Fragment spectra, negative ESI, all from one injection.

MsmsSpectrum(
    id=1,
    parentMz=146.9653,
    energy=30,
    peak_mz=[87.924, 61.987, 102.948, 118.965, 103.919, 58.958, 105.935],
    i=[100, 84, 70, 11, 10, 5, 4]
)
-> Reads as inorganic or metal-containing ion. Estimated probability 0.80. The spectrum may be mixed. RT 3.9 min.

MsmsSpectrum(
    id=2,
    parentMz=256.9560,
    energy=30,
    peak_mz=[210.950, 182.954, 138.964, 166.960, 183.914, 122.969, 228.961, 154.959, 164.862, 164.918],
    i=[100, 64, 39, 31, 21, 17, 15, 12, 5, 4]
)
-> Reads as inorganic or metal-containing ion. Estimated probability 0.80. RT 3.9 min.

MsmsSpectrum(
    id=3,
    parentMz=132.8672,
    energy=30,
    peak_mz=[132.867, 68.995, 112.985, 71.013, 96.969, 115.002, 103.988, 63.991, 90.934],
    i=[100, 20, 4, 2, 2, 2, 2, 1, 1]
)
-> No confident formula. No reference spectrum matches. RT 3.9 min.

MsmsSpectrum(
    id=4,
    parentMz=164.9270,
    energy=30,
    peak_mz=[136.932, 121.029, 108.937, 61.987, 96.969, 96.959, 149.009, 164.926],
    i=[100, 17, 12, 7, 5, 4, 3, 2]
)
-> Reads as inorganic or metal-containing ion. Estimated probability 0.80. RT 3.9 min.

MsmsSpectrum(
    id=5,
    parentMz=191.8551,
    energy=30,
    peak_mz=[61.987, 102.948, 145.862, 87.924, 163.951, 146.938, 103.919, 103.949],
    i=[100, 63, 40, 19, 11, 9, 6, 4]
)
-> Reads as inorganic or metal-containing ion. Estimated probability 0.80. The spectrum may be mixed. RT 3.9 min.

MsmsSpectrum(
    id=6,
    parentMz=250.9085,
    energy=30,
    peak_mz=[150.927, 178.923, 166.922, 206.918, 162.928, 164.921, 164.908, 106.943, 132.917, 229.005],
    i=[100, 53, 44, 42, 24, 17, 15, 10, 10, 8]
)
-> Reads as inorganic or metal-containing ion. Estimated probability 0.80. RT 3.9 min.

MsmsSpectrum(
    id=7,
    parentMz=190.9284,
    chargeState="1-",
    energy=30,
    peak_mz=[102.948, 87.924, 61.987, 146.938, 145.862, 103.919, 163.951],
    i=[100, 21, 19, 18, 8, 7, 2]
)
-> Reads as inorganic or metal-containing ion. Estimated probability 0.80. RT 3.9 min.

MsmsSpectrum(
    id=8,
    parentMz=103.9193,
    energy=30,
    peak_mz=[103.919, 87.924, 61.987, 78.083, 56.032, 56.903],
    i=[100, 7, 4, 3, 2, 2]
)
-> Reads as inorganic or metal-containing ion. Estimated probability 0.65. RT 3.9 min.

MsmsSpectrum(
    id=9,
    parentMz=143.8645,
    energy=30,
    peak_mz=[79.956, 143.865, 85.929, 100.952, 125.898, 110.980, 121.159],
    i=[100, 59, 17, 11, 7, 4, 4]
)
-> Reads as inorganic or metal-containing ion. Estimated probability 0.80. RT 3.9 min.

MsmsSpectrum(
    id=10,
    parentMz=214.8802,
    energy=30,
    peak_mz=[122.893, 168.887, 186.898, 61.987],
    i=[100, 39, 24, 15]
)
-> Reads as inorganic or metal-containing ion. Estimated probability 0.80. RT 3.9 min.

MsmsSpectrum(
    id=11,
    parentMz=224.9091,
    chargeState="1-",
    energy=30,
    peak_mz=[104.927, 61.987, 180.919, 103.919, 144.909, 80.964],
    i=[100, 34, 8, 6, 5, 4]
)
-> Reads as inorganic or metal-containing ion. Estimated probability 0.80. RT 4.0 min.

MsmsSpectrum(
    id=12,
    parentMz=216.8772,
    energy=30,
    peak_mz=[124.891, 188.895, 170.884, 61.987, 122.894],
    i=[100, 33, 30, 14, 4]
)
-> Reads as inorganic or metal-containing ion. Estimated probability 0.80. RT 4.0 min.

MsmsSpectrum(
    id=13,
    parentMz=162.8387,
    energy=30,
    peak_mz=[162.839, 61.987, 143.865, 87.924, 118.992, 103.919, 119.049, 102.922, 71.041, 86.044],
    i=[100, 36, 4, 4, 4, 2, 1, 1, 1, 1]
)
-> Reads as inorganic or metal-containing ion. Estimated probability 0.80. RT 4.0 min.

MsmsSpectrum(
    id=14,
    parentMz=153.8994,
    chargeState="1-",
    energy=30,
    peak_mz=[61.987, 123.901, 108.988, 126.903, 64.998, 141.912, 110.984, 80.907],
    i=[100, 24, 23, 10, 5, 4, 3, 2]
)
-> Reads as inorganic or metal-containing ion. Estimated probability 0.80. RT 4.0 min.

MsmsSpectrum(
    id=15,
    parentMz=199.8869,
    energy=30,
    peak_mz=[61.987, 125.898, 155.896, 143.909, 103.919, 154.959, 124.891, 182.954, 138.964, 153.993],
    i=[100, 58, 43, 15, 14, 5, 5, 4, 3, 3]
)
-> Reads as inorganic or metal-containing ion. Estimated probability 0.80. RT 4.0 min.

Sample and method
Species: Homo sapiens
MS platform: Thermo Q Exactive Orbitrap
Preparation in this study: Cells detached with trypsin, extracted in 80% methanol, sonicated 30 min at 4 C, kept at -20 C for 1 h; supernatant analysed by reversed-phase UHPLC (HSS T3) ESI-MS/MS on Q Exactive, positive and negative mode.
Method: negative mode, reversed phase
Material: cultured cells
Strain: T24 bladder cancer cell line
Time: 24 h
Treatment: normoxia (control)
Dataset: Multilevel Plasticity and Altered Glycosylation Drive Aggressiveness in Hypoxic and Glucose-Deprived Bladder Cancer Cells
